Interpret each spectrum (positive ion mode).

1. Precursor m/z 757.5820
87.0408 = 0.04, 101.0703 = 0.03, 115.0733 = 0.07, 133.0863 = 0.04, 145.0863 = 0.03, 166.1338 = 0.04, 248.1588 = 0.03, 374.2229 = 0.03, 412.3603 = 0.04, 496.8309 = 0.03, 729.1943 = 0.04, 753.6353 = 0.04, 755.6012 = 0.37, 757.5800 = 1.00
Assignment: By mass alone: 101.0703 C4H9N2O+. Retention 6.8 min.

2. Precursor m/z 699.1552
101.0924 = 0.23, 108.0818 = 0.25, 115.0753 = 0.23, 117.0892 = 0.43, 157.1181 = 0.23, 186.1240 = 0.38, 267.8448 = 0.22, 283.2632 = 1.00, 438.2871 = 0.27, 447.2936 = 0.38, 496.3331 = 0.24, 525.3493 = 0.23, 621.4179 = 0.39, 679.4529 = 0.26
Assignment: By mass alone: 108.0818 C7H10N+. Retention 6.8 min.

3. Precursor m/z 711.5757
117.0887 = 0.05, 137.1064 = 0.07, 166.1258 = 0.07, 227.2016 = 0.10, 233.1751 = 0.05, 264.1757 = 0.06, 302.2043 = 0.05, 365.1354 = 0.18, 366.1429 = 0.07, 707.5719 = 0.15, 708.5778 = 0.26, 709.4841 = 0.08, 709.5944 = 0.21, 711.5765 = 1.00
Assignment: Best ion formula, uncertain: C42H79O8+. This ion alone may not settle the call. Retention 6.9 min.

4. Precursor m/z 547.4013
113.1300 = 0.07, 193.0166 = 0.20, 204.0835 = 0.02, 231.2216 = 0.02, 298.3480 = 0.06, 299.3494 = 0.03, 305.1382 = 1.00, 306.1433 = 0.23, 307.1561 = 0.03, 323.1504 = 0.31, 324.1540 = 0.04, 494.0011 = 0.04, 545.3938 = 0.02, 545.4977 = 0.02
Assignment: Likely formula C33H54O6 ([M+H]+, ion C33H55O6+). Likely class: Benzene and substituted derivatives. (p = 0.95). Retention 7.2 min.
Annotated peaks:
  305.1382: C17H21O5+
  323.1504: C17H23O6+
Ranked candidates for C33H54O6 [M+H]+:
  Tris(2-ethylhexyl)trimellitate, CCCCC(CC)COC(=O)c1ccc(C(=O)OCC(CC)CCCC)c(C(=O)OCC(CC)CCCC)c1: 0.27
  trioctyl benzene-1,2,4-tricarboxylate, CCCCCCCCOC(=O)c1ccc(C(=O)OCCCCCCCC)c(C(=O)OCCCCCCCC)c1: 0.19
  tris(6-methylheptyl) benzene-1,2,4-tricarboxylate, CC(C)CCCCCOC(=O)c1ccc(C(=O)OCCCCCC(C)C)c(C(=O)OCCCCCC(C)C)c1: 0.05
  trioctan-2-yl benzene-1,2,4-tricarboxylate, CCCCCCC(C)OC(=O)c1ccc(C(=O)OC(C)CCCCCC)c(C(=O)OC(C)CCCCCC)c1: 0.04
  something else: 0.45

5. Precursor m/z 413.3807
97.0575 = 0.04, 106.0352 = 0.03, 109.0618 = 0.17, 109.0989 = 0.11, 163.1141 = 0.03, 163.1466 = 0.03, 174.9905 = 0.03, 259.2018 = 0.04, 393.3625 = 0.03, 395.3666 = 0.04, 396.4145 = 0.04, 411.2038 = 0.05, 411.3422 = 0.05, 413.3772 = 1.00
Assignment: Best ion formula, uncertain: C29H49O+. This scan alone may not settle the call. Retention 7.2 min.

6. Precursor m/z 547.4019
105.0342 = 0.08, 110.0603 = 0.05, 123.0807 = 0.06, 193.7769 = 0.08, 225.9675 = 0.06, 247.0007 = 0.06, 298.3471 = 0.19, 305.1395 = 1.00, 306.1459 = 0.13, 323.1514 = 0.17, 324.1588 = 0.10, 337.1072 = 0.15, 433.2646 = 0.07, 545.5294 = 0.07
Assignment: Likely formula C33H54O6 ([M+H]+, ion C33H55O6+). Likely class: Benzene and substituted derivatives. (p = 0.81). Retention 7.2 min.
Annotated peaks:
  105.0342: C7H5O+
  123.0807: C8H11O+
  305.1395: C17H21O5+
Ranked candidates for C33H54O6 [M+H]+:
  Tris(2-ethylhexyl)trimellitate, CCCCC(CC)COC(=O)c1ccc(C(=O)OCC(CC)CCCC)c(C(=O)OCC(CC)CCCC)c1: 0.30
  trioctyl benzene-1,2,4-tricarboxylate, CCCCCCCCOC(=O)c1ccc(C(=O)OCCCCCCCC)c(C(=O)OCCCCCCCC)c1: 0.30
  something else: 0.40

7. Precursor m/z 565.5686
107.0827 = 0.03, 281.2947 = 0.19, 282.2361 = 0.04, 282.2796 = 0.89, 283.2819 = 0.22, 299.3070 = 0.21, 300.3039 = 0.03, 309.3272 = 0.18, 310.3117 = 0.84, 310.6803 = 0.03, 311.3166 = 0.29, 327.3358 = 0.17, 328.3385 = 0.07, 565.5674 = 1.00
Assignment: [M+H]+ of C36H72N2O2; probably N-[2-(hexadecanoylamino)ethyl]octadecanamide, CCCCCCCCCCCCCCCCCC(=O)NCCNC(=O)CCCCCCCCCCCCCCC or a near isomer. (p = 0.72). Retention 7.3 min.
Annotated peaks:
  281.2947: C18H37N2+
  282.2796: C18H36NO+
  299.3070: C18H39N2O+
  309.3272: C20H41N2+
  310.3117: C20H40NO+
  327.3358: C20H43N2O+
  565.5674: C36H73N2O2+ precursor
Ranked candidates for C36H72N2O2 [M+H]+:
  N-[2-(hexadecanoylamino)ethyl]octadecanamide, CCCCCCCCCCCCCCCCCC(=O)NCCNC(=O)CCCCCCCCCCCCCCC: 0.72
  something else: 0.28

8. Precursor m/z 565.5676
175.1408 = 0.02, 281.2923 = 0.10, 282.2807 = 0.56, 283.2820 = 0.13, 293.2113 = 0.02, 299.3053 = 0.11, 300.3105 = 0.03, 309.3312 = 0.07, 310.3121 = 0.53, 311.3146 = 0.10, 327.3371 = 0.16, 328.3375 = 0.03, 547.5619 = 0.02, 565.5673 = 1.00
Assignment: [M+H]+ of C36H72N2O2; probably N-[2-(hexadecanoylamino)ethyl]octadecanamide, CCCCCCCCCCCCCCCCCC(=O)NCCNC(=O)CCCCCCCCCCCCCCC or a near isomer. (p = 0.72). Retention 7.4 min.
Annotated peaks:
  281.2923: C18H37N2+
  282.2807: C18H36NO+
  299.3053: C18H39N2O+
  310.3121: C20H40NO+
  327.3371: C20H43N2O+
  565.5673: C36H73N2O2+ precursor
Ranked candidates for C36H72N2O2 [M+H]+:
  N-[2-(hexadecanoylamino)ethyl]octadecanamide, CCCCCCCCCCCCCCCCCC(=O)NCCNC(=O)CCCCCCCCCCCCCCC: 0.72
  something else: 0.28

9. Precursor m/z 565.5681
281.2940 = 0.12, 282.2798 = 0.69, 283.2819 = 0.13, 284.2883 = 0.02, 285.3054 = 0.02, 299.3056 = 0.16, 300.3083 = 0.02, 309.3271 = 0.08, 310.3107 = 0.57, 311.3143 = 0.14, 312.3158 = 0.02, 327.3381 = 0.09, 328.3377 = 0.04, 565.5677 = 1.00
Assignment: [M+H]+ of C36H72N2O2; probably N-[2-(hexadecanoylamino)ethyl]octadecanamide, CCCCCCCCCCCCCCCCCC(=O)NCCNC(=O)CCCCCCCCCCCCCCC or a near isomer. (p = 0.72). Retention 7.4 min.
Annotated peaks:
  281.2940: C18H37N2+
  282.2798: C18H36NO+
  299.3056: C18H39N2O+
  309.3271: C20H41N2+
  310.3107: C20H40NO+
  327.3381: C20H43N2O+
  565.5677: C36H73N2O2+ precursor
Ranked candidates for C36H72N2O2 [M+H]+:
  N-[2-(hexadecanoylamino)ethyl]octadecanamide, CCCCCCCCCCCCCCCCCC(=O)NCCNC(=O)CCCCCCCCCCCCCCC: 0.72
  something else: 0.28

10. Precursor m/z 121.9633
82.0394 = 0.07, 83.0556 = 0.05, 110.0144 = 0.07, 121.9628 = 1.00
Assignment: Likely inorganic or metal-containing ion. This scan alone may not settle the call. (p = 0.73). Retention 7.4 min.

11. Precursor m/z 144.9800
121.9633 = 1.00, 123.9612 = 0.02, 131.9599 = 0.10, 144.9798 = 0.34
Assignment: Likely inorganic or metal-containing ion. This scan alone may not settle the call. (p = 0.64). Retention 7.4 min.

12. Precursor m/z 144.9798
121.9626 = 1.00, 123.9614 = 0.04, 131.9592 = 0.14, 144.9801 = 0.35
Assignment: Likely inorganic or metal-containing ion. This scan alone may not settle the call. (p = 0.71). Retention 7.4 min.

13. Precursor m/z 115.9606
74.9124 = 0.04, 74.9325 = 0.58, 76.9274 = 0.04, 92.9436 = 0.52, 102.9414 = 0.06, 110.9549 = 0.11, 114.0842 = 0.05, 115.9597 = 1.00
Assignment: Likely inorganic or metal-containing ion. (p = 0.80). Retention 7.4 min.

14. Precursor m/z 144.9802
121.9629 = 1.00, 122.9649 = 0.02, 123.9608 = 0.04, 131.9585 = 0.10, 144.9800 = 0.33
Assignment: Likely inorganic or metal-containing ion. This scan alone may not settle the call. (p = 0.68). Retention 7.5 min.

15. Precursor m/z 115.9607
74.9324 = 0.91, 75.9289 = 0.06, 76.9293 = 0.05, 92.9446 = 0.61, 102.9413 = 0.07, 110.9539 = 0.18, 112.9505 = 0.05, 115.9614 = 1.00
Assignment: Likely inorganic or metal-containing ion. (p = 0.80). Retention 7.5 min.

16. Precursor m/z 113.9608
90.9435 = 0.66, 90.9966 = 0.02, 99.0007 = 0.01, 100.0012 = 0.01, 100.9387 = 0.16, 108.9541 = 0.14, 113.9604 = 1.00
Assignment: Likely inorganic or metal-containing ion. (p = 0.80). Retention 7.5 min.

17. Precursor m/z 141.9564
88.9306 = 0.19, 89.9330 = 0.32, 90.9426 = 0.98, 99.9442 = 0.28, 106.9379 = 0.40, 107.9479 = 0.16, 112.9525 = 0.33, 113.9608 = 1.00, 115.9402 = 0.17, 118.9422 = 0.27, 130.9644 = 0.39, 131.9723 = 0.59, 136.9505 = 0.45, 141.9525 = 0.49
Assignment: Likely inorganic or metal-containing ion. (p = 0.80). Retention 7.5 min.

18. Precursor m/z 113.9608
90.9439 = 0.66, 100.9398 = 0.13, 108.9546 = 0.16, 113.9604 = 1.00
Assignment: Likely inorganic or metal-containing ion. (p = 0.80). Retention 7.5 min.

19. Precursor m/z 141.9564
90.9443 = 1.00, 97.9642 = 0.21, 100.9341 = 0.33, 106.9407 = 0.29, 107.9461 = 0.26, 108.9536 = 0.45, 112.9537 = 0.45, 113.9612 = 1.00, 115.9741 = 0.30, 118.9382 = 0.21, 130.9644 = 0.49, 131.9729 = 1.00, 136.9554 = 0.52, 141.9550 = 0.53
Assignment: Likely inorganic or metal-containing ion. (p = 0.80). Retention 7.6 min.

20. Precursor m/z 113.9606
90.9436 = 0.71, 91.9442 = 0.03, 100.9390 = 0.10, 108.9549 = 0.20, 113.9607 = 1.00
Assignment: Likely inorganic or metal-containing ion. (p = 0.80). Retention 7.6 min.

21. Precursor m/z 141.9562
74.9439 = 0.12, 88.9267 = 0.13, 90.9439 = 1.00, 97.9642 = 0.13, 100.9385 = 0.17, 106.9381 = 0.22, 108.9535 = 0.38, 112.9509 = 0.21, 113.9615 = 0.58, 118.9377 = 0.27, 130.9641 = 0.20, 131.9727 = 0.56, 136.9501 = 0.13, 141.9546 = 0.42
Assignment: Likely inorganic or metal-containing ion. (p = 0.80). Retention 7.6 min.

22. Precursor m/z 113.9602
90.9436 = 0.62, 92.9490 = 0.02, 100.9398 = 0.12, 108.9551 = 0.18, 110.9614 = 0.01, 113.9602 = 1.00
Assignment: Likely inorganic or metal-containing ion. (p = 0.80). Retention 7.6 min.

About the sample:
Species: Homo sapiens
Instrument: maXis
This injection: material: skin; clinical group: healthy
Dataset: DrugMetabolism
